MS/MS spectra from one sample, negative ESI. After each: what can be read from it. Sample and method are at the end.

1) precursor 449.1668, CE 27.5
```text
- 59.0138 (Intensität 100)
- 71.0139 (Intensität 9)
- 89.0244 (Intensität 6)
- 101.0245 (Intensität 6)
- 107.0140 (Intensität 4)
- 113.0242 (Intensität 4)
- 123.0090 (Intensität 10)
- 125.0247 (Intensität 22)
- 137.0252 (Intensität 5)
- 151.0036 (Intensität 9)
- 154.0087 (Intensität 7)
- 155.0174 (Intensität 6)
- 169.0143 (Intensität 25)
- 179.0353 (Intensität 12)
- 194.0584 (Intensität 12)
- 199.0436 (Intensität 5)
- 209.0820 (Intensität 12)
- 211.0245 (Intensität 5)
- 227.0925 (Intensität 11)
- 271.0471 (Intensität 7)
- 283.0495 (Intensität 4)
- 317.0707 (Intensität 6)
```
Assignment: Tentative composition C19H29O12-. (p = 0.89).
Fragment ions: m/z 271.0471 C11H11O8- (loss of C8H18O4) | m/z 227.0925 C11H15O5- | m/z 211.0245 C9H7O6- | m/z 209.0820 C11H13O4- | m/z 194.0584 C10H10O4-• | m/z 179.0353 C9H7O4- | m/z 169.0143 C7H5O5- | m/z 137.0252 C7H5O3- | m/z 125.0247 C6H5O3- | m/z 113.0242 C5H5O3- | m/z 101.0245 C4H5O3- | m/z 89.0244 C3H5O3- | m/z 71.0139 C3H3O2- | m/z 59.0138 C2H3O2-

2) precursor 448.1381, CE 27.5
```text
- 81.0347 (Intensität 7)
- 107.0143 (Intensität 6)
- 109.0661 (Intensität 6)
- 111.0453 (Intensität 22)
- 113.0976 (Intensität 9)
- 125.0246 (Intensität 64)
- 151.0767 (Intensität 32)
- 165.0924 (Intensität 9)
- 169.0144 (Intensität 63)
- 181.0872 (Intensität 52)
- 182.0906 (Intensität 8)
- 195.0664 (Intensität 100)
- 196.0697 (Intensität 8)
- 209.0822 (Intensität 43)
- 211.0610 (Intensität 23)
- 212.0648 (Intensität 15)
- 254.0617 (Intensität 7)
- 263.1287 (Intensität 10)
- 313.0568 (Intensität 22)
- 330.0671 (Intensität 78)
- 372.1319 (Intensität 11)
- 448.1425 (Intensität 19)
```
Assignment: By mass alone: 165.0924 C10H13O2-, 125.0246 C6H5O3-, 113.0976 C7H13O-, 111.0453 C6H7O2-, 109.0661 C7H9O-, 81.0347 C5H5O-. Formula candidates: C23H21F3NO5-, score 0.34.

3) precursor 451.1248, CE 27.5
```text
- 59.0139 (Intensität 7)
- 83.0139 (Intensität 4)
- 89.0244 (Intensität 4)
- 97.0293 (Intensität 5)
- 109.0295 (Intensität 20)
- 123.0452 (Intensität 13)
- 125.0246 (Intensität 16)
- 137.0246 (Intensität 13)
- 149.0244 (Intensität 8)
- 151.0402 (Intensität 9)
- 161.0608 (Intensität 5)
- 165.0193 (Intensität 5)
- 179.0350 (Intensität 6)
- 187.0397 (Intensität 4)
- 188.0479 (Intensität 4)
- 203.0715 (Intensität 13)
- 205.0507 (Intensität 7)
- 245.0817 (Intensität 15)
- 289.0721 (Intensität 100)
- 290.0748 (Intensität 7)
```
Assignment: Tentatively Catechin 7-O-glucopyranoside, OCC1OC(Oc2cc(O)c3c(c2)OC(c2ccc(O)c(O)c2)C(O)C3)C(O)C(O)C1O or a related isomer (C21H24O11, [M-H]-). Likely class: Flavonoids. (p = 0.52).
Fragment ions: m/z 289.0721 C15H13O6- (loss of C6H10O5) | m/z 245.0817 C14H13O4- | m/z 205.0507 C11H9O4- | m/z 203.0715 C12H11O3- | m/z 179.0350 C9H7O4- | m/z 165.0193 C8H5O4- | m/z 161.0608 C10H9O2- | m/z 151.0402 C8H7O3- | m/z 149.0244 C8H5O3- | m/z 137.0246 C7H5O3- | m/z 125.0246 C6H5O3- | m/z 123.0452 C7H7O2- | m/z 109.0295 C6H5O2- | m/z 97.0293 C5H5O2- | m/z 59.0139 C2H3O2-
Chance of each structure for C21H24O11 [M-H]-: Catechin 7-O-glucopyranoside, OCC1OC(Oc2cc(O)c3c(c2)OC(c2ccc(O)c(O)c2)C(O)C3)C(O)C(O)C1O: 38% | Catechin-5-O-glucoside, OCC1OC(Oc2cc(O)cc3c2CC(O)C(c2ccc(O)c(O)c2)O3)C(O)C(O)C1O: 14% | other: 48%

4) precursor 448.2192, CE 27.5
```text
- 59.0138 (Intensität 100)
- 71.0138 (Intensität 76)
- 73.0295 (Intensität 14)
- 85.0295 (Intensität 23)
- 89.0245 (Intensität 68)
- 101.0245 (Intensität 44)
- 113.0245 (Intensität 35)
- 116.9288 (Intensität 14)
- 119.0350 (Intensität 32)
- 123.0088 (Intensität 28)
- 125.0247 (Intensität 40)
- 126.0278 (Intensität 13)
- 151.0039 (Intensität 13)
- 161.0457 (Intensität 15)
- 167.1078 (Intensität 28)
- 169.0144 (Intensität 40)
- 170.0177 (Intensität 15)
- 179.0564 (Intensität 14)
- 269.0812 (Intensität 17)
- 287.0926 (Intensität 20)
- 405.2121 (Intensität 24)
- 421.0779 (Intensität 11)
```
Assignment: Tentative composition C20H34NO10-. (p = 0.60).
Fragment ions: m/z 405.2121 C19H33O9- (loss of HNCO) | m/z 179.0564 C6H11O6- | m/z 169.0144 C7H5O5- | m/z 167.1078 C10H15O2- | m/z 161.0457 C6H9O5- | m/z 125.0247 C6H5O3- | m/z 119.0350 C4H7O4- | m/z 113.0245 C5H5O3- | m/z 101.0245 C4H5O3- | m/z 89.0245 C3H5O3- | m/z 85.0295 C4H5O2- | m/z 73.0295 C3H5O2- | m/z 71.0138 C3H3O2- | m/z 59.0138 C2H3O2-

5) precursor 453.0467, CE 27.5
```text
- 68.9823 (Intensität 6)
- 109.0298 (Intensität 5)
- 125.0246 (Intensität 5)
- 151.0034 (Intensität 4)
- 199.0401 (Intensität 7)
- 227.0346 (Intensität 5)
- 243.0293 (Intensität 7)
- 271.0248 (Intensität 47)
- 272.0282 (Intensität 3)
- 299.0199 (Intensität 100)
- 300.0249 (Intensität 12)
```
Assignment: By mass alone: 125.0246 C6H5O3-, 109.0298 C6H5O2-.

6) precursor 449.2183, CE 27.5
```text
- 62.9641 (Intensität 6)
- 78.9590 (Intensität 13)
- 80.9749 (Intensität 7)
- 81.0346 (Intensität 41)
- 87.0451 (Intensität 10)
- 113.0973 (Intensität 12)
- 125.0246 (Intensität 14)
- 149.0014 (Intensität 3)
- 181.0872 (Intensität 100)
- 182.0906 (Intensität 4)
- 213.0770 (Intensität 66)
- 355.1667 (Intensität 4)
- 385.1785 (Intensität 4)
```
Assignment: Tentative composition C24H33O8-. (p = 0.86).
Fragment ions: m/z 213.0770 C10H13O5- | m/z 181.0872 C10H13O3- | m/z 125.0246 C6H5O3- | m/z 113.0973 C7H13O- | m/z 87.0451 C4H7O2- | m/z 81.0346 C5H5O-

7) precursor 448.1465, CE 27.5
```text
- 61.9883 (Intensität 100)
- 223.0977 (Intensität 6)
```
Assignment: Formula candidates: C18H26NO12-, score 0.88; C22H27ClN3O3S-, score 0.10.

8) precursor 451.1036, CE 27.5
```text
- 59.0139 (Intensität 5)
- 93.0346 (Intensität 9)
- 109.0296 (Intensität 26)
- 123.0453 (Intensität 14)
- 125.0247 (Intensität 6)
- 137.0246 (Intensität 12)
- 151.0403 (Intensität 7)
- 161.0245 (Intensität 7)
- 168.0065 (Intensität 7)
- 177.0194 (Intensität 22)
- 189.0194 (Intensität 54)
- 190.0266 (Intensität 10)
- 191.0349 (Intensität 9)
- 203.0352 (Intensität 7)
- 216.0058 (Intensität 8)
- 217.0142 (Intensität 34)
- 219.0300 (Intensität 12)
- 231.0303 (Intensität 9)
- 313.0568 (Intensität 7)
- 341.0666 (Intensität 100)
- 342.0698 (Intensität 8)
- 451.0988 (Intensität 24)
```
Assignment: C24H19O9-; most likely C24H20O9 as [M-H]-. No structure assigned. Likely class: Flavonoids. (p = 0.98).
Fragment ions: m/z 451.0988 C24H19O9- (precursor) | m/z 341.0666 C18H13O7- (loss of C6H6O2) | m/z 313.0568 C13H13O9- (loss of C11H6) | m/z 231.0303 C12H7O5- | m/z 219.0300 C11H7O5- | m/z 203.0352 C11H7O4- | m/z 191.0349 C10H7O4- | m/z 177.0194 C9H5O4- | m/z 161.0245 C9H5O3- | m/z 151.0403 C8H7O3- | m/z 137.0246 C7H5O3- | m/z 125.0247 C6H5O3- | m/z 123.0453 C7H7O2- | m/z 109.0296 C6H5O2- | m/z 93.0346 C6H5O- | m/z 59.0139 C2H3O2-
Chance of each structure for C24H20O9 [M-H]-: Cinchonain-Ib, O=C1CC(c2ccc(O)c(O)c2)c2c(cc(O)c3c2OC(c2ccc(O)c(O)c2)C(O)C3)O1: 30% | cinchonain Id, O=C1CC(c2ccc(O)c(O)c2)c2c(O)cc3c(c2O1)CC(O)C(c1ccc(O)c(O)c1)O3: 21% | O=C1CC(c2ccc(O)c(O)c2)c2c(cc3c(c2O)CC(O)C(c2ccc(O)c(O)c2)O3)O1: 5% | other: 44%

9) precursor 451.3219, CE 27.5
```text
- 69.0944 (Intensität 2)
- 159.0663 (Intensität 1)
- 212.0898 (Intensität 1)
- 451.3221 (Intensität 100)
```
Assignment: Tentative composition C30H43O3-.

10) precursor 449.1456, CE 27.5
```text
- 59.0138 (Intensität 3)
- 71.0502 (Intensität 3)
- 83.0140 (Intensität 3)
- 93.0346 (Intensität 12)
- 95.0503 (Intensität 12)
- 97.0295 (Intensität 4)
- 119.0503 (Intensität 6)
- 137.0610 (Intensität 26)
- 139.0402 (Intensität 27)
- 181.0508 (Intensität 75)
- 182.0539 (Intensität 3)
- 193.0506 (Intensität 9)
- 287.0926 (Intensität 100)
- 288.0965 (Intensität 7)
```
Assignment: C22H25O10-; most likely C22H26O10 as [M-H]-. No structure assigned. (p = 0.99).
Fragment ions: m/z 287.0926 C16H15O5- (loss of C6H10O5) | m/z 193.0506 C10H9O4- | m/z 181.0508 C9H9O4- | m/z 139.0402 C7H7O3- | m/z 137.0610 C8H9O2- | m/z 119.0503 C8H7O- | m/z 95.0503 C6H7O- | m/z 93.0346 C6H5O-
Chance of each structure for C22H26O10 [M-H]-: Cc1c(O)cc(OC2OC(CO)C(O)C(O)C2O)c(C(=O)CCc2ccc(O)cc2)c1O: 6% | Cc1c(OC2OC(CO)C(O)C(O)C2O)cc(O)c(C(=O)CCc2ccc(O)cc2)c1O (in silico): 5% | other: 89%

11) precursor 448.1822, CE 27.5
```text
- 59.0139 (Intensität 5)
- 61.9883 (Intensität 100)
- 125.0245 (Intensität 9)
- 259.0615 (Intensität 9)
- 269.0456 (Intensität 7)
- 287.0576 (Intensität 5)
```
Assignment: By mass alone: 125.0245 C6H5O3-, 59.0139 C2H3O2-.

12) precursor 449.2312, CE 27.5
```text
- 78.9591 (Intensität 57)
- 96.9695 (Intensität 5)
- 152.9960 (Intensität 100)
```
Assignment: A weak lead: LPA 18:2;O, C21H39O8P, [M-H]-. (p = 0.94).
Fragment ions: m/z 152.9960 C3H6O5P- | m/z 96.9695 H2O4P- | m/z 78.9591 O3P-

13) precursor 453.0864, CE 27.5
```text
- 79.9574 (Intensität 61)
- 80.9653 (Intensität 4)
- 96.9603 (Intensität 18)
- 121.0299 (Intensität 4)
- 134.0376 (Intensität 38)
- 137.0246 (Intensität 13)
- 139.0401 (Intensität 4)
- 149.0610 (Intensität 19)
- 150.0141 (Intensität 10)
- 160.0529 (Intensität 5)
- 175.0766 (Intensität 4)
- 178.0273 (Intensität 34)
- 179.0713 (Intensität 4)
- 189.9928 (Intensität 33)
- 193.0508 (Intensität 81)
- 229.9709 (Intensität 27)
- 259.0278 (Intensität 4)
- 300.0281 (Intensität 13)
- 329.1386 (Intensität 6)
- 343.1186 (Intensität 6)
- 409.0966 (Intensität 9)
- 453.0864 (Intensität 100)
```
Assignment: Tentative composition C20H21O10S-. (p = 0.62).
Fragment ions: m/z 453.0864 C20H21O10S- (precursor) | m/z 409.0966 C19H21O8S- (loss of CO2) | m/z 343.1186 C19H19O6- (loss of CH2O4S) | m/z 300.0281 C15H8O7-• | m/z 259.0278 C10H11O6S- (loss of C10H10O4) | m/z 193.0508 C10H9O4- | m/z 179.0713 C10H11O3- | m/z 178.0273 C9H6O4-• | m/z 175.0766 C11H11O2- | m/z 150.0141 C8H6OS-• | m/z 149.0610 C9H9O2- | m/z 139.0401 C7H7O3- | m/z 137.0246 C7H5O3- | m/z 134.0376 C8H6O2-• | m/z 121.0299 C7H5O2- | m/z 96.9603 HO4S- | m/z 80.9653 HO3S-

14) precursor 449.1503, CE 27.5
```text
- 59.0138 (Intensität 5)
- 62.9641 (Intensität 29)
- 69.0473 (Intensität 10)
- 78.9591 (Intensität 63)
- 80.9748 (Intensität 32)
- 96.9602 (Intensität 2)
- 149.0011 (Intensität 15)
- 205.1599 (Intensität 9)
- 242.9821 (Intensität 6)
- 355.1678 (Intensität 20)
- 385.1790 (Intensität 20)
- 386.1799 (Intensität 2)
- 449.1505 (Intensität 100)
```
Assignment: C19H31O8P2-; most likely C19H32O8P2 as [M-H]-. No structure assigned. (p = 0.71).
Fragment ions: m/z 449.1505 C19H31O8P2- (precursor) | m/z 355.1678 C18H28O5P- (loss of CH3O3P) | m/z 205.1599 C14H21O- | m/z 149.0011 C4H6O4P- | m/z 80.9748 H2O3P- | m/z 78.9591 O3P- | m/z 59.0138 C2H3O2-

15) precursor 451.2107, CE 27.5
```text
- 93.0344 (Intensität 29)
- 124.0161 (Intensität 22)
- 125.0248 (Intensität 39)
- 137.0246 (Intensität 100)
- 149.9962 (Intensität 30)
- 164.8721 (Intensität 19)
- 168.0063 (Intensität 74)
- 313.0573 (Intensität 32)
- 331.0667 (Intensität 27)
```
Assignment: By mass alone: 125.0248 C6H5O3-, 93.0344 C6H5O-.

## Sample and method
Organism listed for the study: Callistemon rigidus
Mass spectrometer: Q Exactive
Study: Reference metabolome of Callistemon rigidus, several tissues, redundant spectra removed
